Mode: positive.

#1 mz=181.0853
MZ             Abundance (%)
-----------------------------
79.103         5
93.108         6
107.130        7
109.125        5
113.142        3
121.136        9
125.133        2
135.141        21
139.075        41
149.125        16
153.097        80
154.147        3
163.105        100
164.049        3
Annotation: Best ion formula, uncertain: C10H13O3+. This scan alone may not settle the call. Some main peaks are unassigned, so the spectrum may be mixed. It comes off at 682 s.

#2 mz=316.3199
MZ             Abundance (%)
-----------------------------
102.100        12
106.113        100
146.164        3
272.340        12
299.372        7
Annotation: Best ion formula, uncertain: C19H42NO2+. This scan alone may not settle the call. Some main peaks are unassigned, so the spectrum may be mixed. It comes off at 680 s.

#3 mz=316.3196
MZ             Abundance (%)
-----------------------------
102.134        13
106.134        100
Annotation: Best ion formula, uncertain: C19H42NO2+. This scan alone may not settle the call. Some main peaks are unassigned, so the spectrum may be mixed. It comes off at 684 s.

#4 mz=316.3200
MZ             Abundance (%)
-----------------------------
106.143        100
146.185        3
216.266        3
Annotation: Best ion formula, uncertain: C19H42NO2+. This scan alone may not settle the call. Some main peaks are unassigned, so the spectrum may be mixed. It comes off at 682 s.

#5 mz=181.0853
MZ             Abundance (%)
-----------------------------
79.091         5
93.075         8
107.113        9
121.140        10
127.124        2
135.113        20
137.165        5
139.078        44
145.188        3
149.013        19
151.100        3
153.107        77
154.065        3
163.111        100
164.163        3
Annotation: Best ion formula, uncertain: C10H13O3+. This scan alone may not settle the call. Some main peaks are unassigned, so the spectrum may be mixed. It comes off at 683 s.

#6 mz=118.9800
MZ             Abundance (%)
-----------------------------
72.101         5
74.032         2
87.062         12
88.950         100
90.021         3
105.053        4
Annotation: Reads as inorganic or metal-containing ion. (p = 0.80). It comes off at 683 s.

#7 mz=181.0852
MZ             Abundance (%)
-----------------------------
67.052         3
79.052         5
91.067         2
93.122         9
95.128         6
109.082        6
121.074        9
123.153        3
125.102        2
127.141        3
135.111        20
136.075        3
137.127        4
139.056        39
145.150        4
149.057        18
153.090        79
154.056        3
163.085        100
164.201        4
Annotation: Best ion formula, uncertain: C10H13O3+. This scan alone may not settle the call. Some main peaks are unassigned, so the spectrum may be mixed. It comes off at 683 s.

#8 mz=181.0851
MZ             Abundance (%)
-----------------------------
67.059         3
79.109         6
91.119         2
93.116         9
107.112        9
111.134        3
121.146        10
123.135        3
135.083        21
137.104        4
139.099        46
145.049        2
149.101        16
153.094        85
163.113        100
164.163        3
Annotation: Best ion formula, uncertain: C10H13O3+. This scan alone may not settle the call. Some main peaks are unassigned, so the spectrum may be mixed. It comes off at 679 s.

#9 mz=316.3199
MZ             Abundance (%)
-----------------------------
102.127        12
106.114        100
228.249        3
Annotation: Best ion formula, uncertain: C19H42NO2+. This scan alone may not settle the call. Some main peaks are unassigned, so the spectrum may be mixed. It comes off at 681 s.

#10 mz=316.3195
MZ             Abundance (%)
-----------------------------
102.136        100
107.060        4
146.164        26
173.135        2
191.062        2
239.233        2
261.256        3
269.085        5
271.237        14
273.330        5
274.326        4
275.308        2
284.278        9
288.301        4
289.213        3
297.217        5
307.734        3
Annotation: Best ion formula, uncertain: C19H42NO2+. This scan alone may not settle the call. Some main peaks are unassigned, so the spectrum may be mixed. It comes off at 679 s.

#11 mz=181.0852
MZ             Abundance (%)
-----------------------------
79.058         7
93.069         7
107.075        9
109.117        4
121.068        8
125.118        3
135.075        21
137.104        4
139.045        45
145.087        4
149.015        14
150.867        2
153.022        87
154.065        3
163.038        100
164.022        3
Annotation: Best ion formula, uncertain: C10H13O3+. This scan alone may not settle the call. Some main peaks are unassigned, so the spectrum may be mixed. It comes off at 681 s.

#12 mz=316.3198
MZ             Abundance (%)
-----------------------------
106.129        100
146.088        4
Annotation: Best ion formula, uncertain: C19H42NO2+. This scan alone may not settle the call. Some main peaks are unassigned, so the spectrum may be mixed. It comes off at 680 s.

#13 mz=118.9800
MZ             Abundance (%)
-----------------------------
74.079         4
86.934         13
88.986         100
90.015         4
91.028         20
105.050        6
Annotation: Reads as inorganic or metal-containing ion. This scan alone may not settle the call. (p = 0.78). It comes off at 682 s.

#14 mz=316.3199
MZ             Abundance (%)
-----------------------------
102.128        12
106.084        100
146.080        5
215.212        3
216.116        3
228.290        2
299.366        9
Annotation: Best ion formula, uncertain: C19H42NO2+. This scan alone may not settle the call. Some main peaks are unassigned, so the spectrum may be mixed. It comes off at 683 s.

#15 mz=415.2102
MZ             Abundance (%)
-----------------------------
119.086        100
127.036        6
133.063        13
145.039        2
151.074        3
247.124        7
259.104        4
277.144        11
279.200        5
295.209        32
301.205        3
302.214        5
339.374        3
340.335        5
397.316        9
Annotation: Best ion formula, uncertain: C24H31O6+. This scan alone may not settle the call. (p = 0.73). It comes off at 684 s.
Peak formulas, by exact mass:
  m/z 119.086 C9H11+
  m/z 133.063 C9H9O+
  m/z 277.144 C16H21O4+

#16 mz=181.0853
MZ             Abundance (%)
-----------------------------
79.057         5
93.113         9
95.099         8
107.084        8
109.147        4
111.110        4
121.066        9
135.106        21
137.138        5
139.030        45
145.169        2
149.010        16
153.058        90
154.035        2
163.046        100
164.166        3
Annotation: Best ion formula, uncertain: C10H13O3+. Some main peaks are unassigned, so the spectrum may be mixed. It comes off at 680 s.

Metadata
MS platform: LTQ Orbitrap Velos (Thermo Scientific)
Preparation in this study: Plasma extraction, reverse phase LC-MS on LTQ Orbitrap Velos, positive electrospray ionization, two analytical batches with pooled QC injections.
Run type: pooled QC
Data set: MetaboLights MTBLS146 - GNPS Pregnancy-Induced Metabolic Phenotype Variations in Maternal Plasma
